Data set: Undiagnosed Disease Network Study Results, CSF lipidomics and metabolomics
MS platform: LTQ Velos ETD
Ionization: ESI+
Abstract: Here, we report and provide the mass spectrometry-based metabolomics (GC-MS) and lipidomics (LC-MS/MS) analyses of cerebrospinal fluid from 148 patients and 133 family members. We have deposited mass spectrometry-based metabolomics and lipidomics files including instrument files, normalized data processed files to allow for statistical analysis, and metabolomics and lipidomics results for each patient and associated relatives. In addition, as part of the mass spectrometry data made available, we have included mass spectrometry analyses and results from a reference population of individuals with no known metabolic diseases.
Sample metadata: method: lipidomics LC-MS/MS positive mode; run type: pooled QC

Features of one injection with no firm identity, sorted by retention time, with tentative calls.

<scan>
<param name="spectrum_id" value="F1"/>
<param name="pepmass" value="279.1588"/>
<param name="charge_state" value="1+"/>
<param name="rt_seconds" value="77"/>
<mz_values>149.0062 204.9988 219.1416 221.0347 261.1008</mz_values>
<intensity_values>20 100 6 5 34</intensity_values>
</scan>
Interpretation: The ion is C16H23O4+. A better scan would help confirm this. Some main peaks are unassigned, so the spectrum may be mixed.

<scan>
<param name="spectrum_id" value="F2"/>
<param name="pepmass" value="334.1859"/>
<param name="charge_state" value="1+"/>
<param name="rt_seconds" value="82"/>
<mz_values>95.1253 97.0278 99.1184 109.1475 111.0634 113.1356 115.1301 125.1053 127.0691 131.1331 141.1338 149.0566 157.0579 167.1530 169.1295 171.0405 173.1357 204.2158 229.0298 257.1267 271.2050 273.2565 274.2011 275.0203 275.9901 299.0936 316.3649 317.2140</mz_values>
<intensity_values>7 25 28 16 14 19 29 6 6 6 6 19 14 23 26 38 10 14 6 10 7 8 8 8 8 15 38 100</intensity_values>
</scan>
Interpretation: Tentative composition C15H28NO7+. A better scan would help confirm this. Some main peaks are unassigned, so the spectrum may be mixed.

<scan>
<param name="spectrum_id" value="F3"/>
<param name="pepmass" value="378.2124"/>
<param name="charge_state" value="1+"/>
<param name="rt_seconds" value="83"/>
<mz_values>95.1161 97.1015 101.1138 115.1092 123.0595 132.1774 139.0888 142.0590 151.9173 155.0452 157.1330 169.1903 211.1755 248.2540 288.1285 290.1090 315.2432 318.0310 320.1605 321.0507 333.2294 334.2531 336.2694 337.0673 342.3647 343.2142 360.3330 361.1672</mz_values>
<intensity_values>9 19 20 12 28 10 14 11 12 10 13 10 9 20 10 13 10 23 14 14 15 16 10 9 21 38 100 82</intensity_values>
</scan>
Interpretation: Tentative composition C17H32NO8+. A better scan would help confirm this. Some main peaks are unassigned, so the spectrum may be mixed.

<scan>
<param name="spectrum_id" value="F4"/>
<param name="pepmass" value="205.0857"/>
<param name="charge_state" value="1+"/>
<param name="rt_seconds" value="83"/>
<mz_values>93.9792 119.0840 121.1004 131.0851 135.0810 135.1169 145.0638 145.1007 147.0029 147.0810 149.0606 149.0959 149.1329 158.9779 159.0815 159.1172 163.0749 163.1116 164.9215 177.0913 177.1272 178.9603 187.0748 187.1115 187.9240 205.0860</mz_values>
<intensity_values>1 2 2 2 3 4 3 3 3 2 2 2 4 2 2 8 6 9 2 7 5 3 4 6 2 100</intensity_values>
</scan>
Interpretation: Tentative composition C12H13O3+. A better scan would help confirm this.

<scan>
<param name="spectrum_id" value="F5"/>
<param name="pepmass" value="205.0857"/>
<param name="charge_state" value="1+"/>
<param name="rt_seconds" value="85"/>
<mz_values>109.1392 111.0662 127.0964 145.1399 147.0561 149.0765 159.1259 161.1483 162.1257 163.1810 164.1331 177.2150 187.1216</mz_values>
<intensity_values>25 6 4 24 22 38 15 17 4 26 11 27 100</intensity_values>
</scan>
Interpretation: Tentative composition C12H13O3+. A better scan would help confirm this. Some main peaks are unassigned, so the spectrum may be mixed.

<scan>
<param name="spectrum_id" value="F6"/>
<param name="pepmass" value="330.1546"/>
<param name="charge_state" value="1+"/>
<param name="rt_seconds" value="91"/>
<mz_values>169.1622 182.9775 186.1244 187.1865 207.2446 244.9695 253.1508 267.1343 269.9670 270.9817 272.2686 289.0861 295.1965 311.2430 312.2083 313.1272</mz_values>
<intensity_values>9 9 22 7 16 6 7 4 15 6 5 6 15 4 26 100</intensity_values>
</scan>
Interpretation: Formula candidates: C15H24NO7+ 0.27. Neutral losses: NH3 to 313.1272.

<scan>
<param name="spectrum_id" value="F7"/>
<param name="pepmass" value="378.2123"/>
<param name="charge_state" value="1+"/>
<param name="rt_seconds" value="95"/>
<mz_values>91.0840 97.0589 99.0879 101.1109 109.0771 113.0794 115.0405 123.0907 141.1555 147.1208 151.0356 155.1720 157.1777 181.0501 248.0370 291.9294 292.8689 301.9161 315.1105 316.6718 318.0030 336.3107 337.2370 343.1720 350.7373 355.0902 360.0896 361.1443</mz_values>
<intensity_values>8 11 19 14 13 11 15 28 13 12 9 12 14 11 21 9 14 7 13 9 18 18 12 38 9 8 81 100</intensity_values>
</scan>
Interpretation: Tentative composition C17H32NO8+. A better scan would help confirm this. Some main peaks are unassigned, so the spectrum may be mixed.

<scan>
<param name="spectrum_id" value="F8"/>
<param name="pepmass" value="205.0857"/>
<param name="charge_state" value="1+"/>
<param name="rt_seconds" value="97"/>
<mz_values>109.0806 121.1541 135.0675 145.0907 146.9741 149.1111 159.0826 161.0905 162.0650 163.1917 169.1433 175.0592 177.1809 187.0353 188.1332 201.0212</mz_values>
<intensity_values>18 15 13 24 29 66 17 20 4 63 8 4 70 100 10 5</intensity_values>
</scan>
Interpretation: Tentative composition C12H13O3+. A better scan would help confirm this. Some main peaks are unassigned, so the spectrum may be mixed.

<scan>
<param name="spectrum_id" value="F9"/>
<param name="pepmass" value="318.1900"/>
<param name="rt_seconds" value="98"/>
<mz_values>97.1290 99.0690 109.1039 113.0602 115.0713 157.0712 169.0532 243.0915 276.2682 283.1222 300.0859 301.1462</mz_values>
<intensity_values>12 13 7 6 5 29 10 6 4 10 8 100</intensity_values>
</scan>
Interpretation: The ion is C15H28NO6+. A better scan would help confirm this. Some main peaks are unassigned, so the spectrum may be mixed.

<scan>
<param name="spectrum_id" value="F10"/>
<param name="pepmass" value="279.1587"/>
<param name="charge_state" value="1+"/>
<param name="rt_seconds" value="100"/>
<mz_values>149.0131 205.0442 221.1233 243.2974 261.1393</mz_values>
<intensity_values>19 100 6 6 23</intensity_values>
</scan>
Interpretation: The ion is C16H23O4+. A better scan would help confirm this. Some main peaks are unassigned, so the spectrum may be mixed.

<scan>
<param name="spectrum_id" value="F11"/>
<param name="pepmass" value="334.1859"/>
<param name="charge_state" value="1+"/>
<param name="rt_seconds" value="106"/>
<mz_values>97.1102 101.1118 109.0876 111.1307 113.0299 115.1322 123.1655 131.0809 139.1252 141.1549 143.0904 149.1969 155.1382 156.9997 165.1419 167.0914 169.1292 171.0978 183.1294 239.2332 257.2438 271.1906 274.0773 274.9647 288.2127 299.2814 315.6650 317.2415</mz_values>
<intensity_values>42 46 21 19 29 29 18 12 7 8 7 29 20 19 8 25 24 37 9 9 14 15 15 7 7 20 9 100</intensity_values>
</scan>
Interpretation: Small ions: 167.0914 C6H15O5+, 131.0809 C5H11N2O2+.

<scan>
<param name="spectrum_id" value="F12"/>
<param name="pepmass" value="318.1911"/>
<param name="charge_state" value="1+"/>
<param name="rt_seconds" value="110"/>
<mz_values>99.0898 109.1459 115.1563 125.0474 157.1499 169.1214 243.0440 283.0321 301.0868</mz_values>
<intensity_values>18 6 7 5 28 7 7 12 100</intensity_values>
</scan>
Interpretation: The ion is C15H28NO6+. A better scan would help confirm this. Some main peaks are unassigned, so the spectrum may be mixed.

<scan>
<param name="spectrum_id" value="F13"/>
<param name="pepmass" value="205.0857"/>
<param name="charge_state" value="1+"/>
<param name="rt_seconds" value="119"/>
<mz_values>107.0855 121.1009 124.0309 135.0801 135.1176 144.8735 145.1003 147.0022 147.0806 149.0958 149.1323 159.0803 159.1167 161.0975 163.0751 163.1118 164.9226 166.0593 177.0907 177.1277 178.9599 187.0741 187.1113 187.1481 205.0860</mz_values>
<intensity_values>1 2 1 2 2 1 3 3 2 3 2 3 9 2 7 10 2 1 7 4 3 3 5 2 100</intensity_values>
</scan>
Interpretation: Tentative composition C12H13O3+.

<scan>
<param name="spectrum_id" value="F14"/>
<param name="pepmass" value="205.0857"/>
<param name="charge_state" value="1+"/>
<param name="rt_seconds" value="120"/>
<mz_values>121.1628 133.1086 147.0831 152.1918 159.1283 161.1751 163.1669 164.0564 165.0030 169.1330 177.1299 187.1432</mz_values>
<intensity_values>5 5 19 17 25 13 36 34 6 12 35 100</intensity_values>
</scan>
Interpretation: Tentative composition C12H13O3+. A better scan would help confirm this. Some main peaks are unassigned, so the spectrum may be mixed.

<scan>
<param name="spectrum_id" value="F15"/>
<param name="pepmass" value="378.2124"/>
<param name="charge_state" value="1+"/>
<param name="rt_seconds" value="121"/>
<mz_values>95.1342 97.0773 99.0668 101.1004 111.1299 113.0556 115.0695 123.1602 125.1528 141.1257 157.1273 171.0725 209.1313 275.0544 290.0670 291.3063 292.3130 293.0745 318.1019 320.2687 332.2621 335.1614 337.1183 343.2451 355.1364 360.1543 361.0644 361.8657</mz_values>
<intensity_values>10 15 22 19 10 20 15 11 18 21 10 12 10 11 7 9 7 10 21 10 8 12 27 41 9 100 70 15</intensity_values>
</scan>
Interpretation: Tentative composition C17H32NO8+. A better scan would help confirm this. Some main peaks are unassigned, so the spectrum may be mixed.

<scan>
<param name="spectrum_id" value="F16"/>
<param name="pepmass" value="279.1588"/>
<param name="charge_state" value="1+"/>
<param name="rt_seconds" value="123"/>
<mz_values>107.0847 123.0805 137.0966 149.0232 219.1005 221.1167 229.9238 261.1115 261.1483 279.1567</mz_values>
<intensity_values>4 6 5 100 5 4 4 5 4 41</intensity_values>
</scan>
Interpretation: Ion C16H23O4+, likely [M+H]+ of C16H22O4; structure open. Likely class: Benzene and substituted derivatives. Confidence 0.89.
Ranked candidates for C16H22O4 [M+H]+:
- Dibutyl phthalate, CCCCOC(=O)c1ccccc1C(=O)OCCCC (13%)
- Diisobutyl phthalate, CC(C)COC(=O)c1ccccc1C(=O)OCC(C)C (4%)
- Octyl hydrogen phthalate, CCCCCCCCOC(=O)c1ccccc1C(=O)O (4%)
- other (79%)
Peaks:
- 107.0847 = C8H11+
- 123.0805 = C8H11O+
- 137.0966 = C9H13O+
- 149.0232 = C8H5O3+
- 219.1005 = C13H15O3+
- 221.1167 = C13H17O3+
- 261.1483 = C16H21O3+
- 279.1567 = precursor

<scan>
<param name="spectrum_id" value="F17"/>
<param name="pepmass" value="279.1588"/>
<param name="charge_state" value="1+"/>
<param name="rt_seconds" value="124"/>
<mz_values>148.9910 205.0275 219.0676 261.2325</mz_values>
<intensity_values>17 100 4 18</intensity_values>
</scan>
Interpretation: Tentative composition C16H23O4+. A better scan would help confirm this. Some main peaks are unassigned, so the spectrum may be mixed.

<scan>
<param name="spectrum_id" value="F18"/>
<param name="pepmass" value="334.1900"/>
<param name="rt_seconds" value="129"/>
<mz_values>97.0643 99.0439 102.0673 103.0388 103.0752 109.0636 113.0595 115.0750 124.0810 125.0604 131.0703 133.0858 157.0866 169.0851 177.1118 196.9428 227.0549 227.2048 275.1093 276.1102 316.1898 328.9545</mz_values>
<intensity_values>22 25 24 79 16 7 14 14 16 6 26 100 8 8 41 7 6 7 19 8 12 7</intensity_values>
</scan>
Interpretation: Small ions: 133.0858 C6H13O3+, 131.0703 C6H11O3+, 113.0595 C6H9O2+, 103.0752 C5H11O2+, 103.0388 C4H7O3+, 99.0439 C5H7O2+.

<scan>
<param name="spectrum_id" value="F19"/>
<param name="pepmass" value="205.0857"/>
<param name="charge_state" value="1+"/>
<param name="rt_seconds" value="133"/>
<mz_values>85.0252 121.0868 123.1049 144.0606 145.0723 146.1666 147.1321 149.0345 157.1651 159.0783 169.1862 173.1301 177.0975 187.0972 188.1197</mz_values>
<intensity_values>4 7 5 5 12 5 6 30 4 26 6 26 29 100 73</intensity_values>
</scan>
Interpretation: Tentative composition C12H13O3+. A better scan would help confirm this. Some main peaks are unassigned, so the spectrum may be mixed.
